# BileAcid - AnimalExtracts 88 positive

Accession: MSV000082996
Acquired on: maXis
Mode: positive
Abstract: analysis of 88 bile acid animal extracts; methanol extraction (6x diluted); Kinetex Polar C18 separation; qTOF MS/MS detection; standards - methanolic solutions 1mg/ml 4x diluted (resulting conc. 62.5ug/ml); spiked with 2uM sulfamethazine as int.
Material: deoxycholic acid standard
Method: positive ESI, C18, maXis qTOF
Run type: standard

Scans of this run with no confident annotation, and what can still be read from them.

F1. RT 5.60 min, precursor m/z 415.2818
+++ [>30%]: 415.2820 [precursor] | ++ [10-30%]: 357.2791 [C24H37O2+], 413.2665 | + [<10%]: 107.0871, 109.1003 [C8H13+], 121.0990, 135.1167 [C10H15+], 147.1168 [C11H15+], 149.1331 [C11H17+], 161.1332 [C12H17+], 175.1508, 189.1646, 201.1646, 203.1767, 215.1807, 221.1524 [C14H21O2+], 229.1895, 243.2110 [C18H27+], 247.1696 [C16H23O2+], 261.1834, 339.2709, 358.2811
[M+Na]+ of C24H40O4; probably Deoxycholic acid, CC(CCC(=O)O)C1CCC2C3CCC4CC(O)CCC4(C)C3CC(O)C12C or a near isomer. Likely class: Steroids and steroid derivatives. Confidence 0.86.
Possible structures for C24H40O4 [M+Na]+ (probability): 38% Deoxycholic acid, CC(CCC(=O)O)C1CCC2C3CCC4CC(O)CCC4(C)C3CC(O)C12C; 8% ChenoDeoxyCholic acid, CC(CCC(=O)O)C1CCC2C3C(O)CC4CC(O)CCC4(C)C3CCC12C; 6% CC(CCC(=O)O)C1CCC2C3CCC4CC(O)CCC4(C)C3C(O)CC12C; 4% 1beta,3alpha-Dihydroxy-5beta-cholan-24-oic Acid, CC(CCC(=O)O)C1CCC2C3CCC4CC(O)CC(O)C4(C)C3CCC12C; 3% Avideoxycholic acid, CC(CCC(=O)O)C1C(O)CC2C3CCC4CC(O)CCC4(C)C3CCC21C; 41% something else

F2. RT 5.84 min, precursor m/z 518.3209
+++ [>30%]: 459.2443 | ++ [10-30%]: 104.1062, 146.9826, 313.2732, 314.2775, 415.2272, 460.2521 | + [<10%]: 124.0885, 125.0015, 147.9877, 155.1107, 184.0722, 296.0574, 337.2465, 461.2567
The ion is C24H50NNaO7P+. This scan alone may not settle the call.

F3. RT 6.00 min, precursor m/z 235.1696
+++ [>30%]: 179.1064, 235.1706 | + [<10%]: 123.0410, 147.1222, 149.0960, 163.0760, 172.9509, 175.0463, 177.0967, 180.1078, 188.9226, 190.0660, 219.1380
Neutral losses: C4H8 to 179.1064. Tentative formulas, best first: C15H23O2+ 0.37.

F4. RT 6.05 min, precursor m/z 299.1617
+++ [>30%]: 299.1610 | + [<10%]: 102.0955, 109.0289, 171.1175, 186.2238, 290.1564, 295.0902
The ion is C17H24NaO3+. Another ion of the same compound would help confirm this.

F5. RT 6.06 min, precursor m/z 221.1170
+++ [>30%]: 133.0990, 137.0596 [C8H9O2+], 161.0984, 165.0539 [C9H9O3+], 179.1067 [C11H15O2+] | ++ [10-30%]: 117.0659, 131.0878, 146.0724 [C10H10O+•], 151.0722, 162.1043, 163.0788, 175.1107 [C12H15O+], 180.1087, 221.1161 [precursor] | + [<10%]: 105.0704 [C8H9+], 118.0775, 134.0596, 160.0870, 163.1111 [C11H15O+], 164.0808, 177.0929, 193.1259
Best ion formula, uncertain: C13H17O3+. The call may need more than this one scan. Confidence 0.84.

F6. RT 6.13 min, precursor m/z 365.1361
+++ [>30%]: 365.1339 [precursor] | ++ [10-30%]: 243.0993 [C13H16NaO3+] | + [<10%]: 158.9658, 310.2290
Best ion formula, uncertain: C20H22NaO5+. Confidence 0.90.

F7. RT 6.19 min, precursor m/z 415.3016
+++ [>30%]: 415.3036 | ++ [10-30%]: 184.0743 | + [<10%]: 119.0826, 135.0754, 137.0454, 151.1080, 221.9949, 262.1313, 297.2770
Small ions: 151.1080 C5H15N2O3+, 137.0454 C5H5N4O+.

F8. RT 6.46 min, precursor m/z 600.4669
+++ [>30%]: 133.0857 [C6H13O3+], 177.1113 [C8H17O4+], 415.2542 [C18H39O10+] | ++ [10-30%]: 134.0897, 221.1393, 371.2327, 416.2556 | + [<10%]: 131.0720, 178.1158, 179.1288, 195.1189, 199.0192, 217.0271, 227.1730, 239.1510, 265.1616, 283.1810, 327.2065, 328.2093, 341.3050, 372.2313, 517.3845
[M+NH4]+ of C30H62O10; a weak lead is Polidocanol, CCCCCCCCCCCCOCCOCCOCCOCCOCCOCCOCCOCCOCCO or something close to it. Likely class: Organooxygen compounds. This scan alone may not settle the call. Confidence 0.64.
Possible structures for C30H62O10 [M+NH4]+ (probability): 64% Polidocanol, CCCCCCCCCCCCOCCOCCOCCOCCOCCOCCOCCOCCOCCO; 36% something else

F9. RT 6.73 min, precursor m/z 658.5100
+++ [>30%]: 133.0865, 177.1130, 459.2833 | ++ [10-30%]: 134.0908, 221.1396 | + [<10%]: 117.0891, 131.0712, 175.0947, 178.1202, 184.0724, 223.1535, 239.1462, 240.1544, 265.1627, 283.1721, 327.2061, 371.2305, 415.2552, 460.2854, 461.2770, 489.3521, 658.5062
Best ion formula, uncertain: C33H72NO11+. The call may need more than this one scan.

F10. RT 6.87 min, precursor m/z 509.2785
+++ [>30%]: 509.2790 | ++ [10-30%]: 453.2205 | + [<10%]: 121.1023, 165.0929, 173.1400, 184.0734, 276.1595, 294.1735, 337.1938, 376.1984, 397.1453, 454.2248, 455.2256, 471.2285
Best ion formula, uncertain: C29H43NaO4P+. Another ion of the same compound would help confirm this.

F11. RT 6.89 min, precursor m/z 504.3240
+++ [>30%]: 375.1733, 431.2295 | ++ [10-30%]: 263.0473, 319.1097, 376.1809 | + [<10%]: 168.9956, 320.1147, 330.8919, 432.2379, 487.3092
Best ion formula, uncertain: C29H47NO4P+.

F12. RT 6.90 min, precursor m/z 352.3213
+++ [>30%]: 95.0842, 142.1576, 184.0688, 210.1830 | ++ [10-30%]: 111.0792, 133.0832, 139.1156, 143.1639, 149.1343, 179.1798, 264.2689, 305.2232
Best ion formula, uncertain: C22H42NO2+. This scan alone may not settle the call. Much of the strong signal is not assigned to this ion.

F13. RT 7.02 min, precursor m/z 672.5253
+++ [>30%]: 133.0865 [C6H13O3+], 177.1109, 459.2822 | ++ [10-30%]: 221.1402 [C13H19NO2+•] | + [<10%]: 103.0387, 131.0705 [C6H11O3+], 134.0891, 178.1129, 184.0776, 195.1223, 216.9239, 239.1449, 245.9635, 283.1722, 284.1819, 395.2634, 399.2459, 415.2602, 460.2912, 672.5333
Best ion formula, uncertain: C34H74NO11+. The call may need more than this one scan. Confidence 0.70.
Possible structures for C34H70O11 [M+NH4]+ (probability): 31% CCCCCCCCCCCCCCOCCOCCOCCOCCOCCOCCOCCOCCOCCOCCO; 69% something else

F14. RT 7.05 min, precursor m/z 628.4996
+++ [>30%]: 133.0861 [C6H13O3+], 177.1121 [C8H17O4+], 415.2543 [C18H39O10+] | ++ [10-30%]: 221.1410 [C13H19NO2+•], 327.2031 [C17H29NO5+•], 371.2252, 416.2553 | + [<10%]: 131.0696, 133.0535, 134.0886, 142.0852, 149.0636, 175.0965 [C8H15O4+], 184.0744, 219.1222, 239.1527, 283.1766, 375.3054, 398.2462, 611.4702 [C32H67O10+], 625.0388, 628.4957 [precursor]
Likely formula C32H66O10 ([M+NH4]+, ion C32H70NO10+). Likely class: Organooxygen compounds. Confidence 0.77.
Possible structures for C32H66O10 [M+NH4]+ (probability): 51% CCCCCCCCCCCCCCOCCOCCOCCOCCOCCOCCOCCOCCOCCO; 49% something else

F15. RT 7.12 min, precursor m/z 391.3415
+++ [>30%]: 133.0872, 151.0959 [C6H15O4+], 195.1228 [C8H19O5+] | ++ [10-30%]: 177.1130, 389.2477 | + [<10%]: 107.0711 [C4H11O3+], 133.9751, 149.0236, 156.0759, 157.0032, 178.9960, 196.1300, 196.9723, 320.3173
Best ion formula, uncertain: C22H47O5+. Another ion of the same compound would help confirm this. Confidence 0.89.

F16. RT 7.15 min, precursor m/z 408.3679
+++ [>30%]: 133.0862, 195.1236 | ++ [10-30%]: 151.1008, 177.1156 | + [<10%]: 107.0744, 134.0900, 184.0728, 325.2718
Best ion formula, uncertain: C22H50NO5+. The call may need more than this one scan.

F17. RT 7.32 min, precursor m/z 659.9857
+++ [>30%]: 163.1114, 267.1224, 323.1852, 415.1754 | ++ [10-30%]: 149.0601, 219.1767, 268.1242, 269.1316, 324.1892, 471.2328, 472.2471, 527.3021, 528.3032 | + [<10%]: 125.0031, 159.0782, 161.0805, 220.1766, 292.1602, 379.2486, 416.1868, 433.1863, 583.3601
Small ions: 163.1114 C11H15O+, 161.0805 C7H13O4+.

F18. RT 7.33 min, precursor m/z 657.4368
+++ [>30%]: 267.1227 [C14H19O5+], 323.1852 [C18H27O5+] | ++ [10-30%]: 163.1111 [C11H15O+], 219.1737 [C15H23O+], 324.1884, 415.1745 [C23H27O7+], 471.2334, 527.2991 [C31H43O7+] | + [<10%]: 107.0497 [C7H7O+], 149.0591 [C9H9O2+], 161.0803 [C7H13O4+], 205.1177, 268.1230, 325.1917, 379.2531, 416.1810, 433.1895, 434.1806, 472.2486, 489.2448, 528.3001, 583.3656
[M+H]+ of C39H60O8; best candidate, uncertain: CC(C)(C)c1cc(CCC(=O)OCC(CO)(CO)COC(=O)CCc2cc(C(C)(C)C)c(O)c(C(C)(C)C)c2)cc(C(C)(C)C)c1O. Likely class: Benzene and substituted derivatives. Confidence 0.64.
Possible structures for C39H60O8 [M+H]+ (probability): 64% CC(C)(C)c1cc(CCC(=O)OCC(CO)(CO)COC(=O)CCc2cc(C(C)(C)C)c(O)c(C(C)(C)C)c2)cc(C(C)(C)C)c1O; 7% CC(C)(C)c1cc(CCC(=O)OCC(C)(COC(=O)CCc2cc(C(C)(C)C)c(O)c(C(C)(C)C)c2)C(O)O)cc(C(C)(C)C)c1O; 29% something else

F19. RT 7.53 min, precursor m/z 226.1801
+++ [>30%]: 95.0864 [C7H11+], 105.0716, 107.0857 [C8H11+], 109.1020 [C8H13+], 121.1019 [C9H13+], 131.0866, 145.1012 [C11H13+], 147.1179, 149.1340, 173.1319 [C13H17+] | ++ [10-30%]: 106.0730, 108.0880, 109.0649 [C7H9O+], 114.0950, 119.0851 [C9H11+], 125.0962 [C8H13O+], 126.0910 [C7H12NO+], 128.0591, 132.9599, 133.0998, 163.1466, 171.1164
Best ion formula, uncertain: C13H24NO2+. The call may need more than this one scan. Confidence 0.72.

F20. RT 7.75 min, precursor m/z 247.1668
+++ [>30%]: 124.0872 [C6H10N3+] | ++ [10-30%]: 107.0609 [C6H7N2+], 148.0874 [C8H10N3+], 165.1139 [C8H13N4+] | + [<10%]: 106.0861, 125.0886, 148.0576, 164.0900, 169.0775, 190.0705, 201.0369, 206.1396 [C10H16N5+], 247.1633
Best ion formula, uncertain: C12H19N6+. Confidence 0.74.

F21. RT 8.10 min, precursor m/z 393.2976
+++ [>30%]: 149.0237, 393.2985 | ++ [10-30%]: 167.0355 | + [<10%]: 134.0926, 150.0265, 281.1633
The ion is C22H42NaO4+. This scan alone may not settle the call.

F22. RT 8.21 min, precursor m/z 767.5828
+++ [>30%]: 357.2792 [C24H37O2+] | ++ [10-30%]: 184.0732 [C9H12O4+•], 339.2646, 355.2649, 358.2782 | + [<10%]: 143.1077, 161.1336, 189.1661, 193.1256, 195.1328, 203.1905, 215.1842, 216.1776, 221.1518, 229.1918, 243.2096 [C18H27+], 247.1671, 356.2687, 375.2967, 427.2783
Best ion formula, uncertain: C48H79O7+. The call may need more than this one scan. Confidence 0.61.
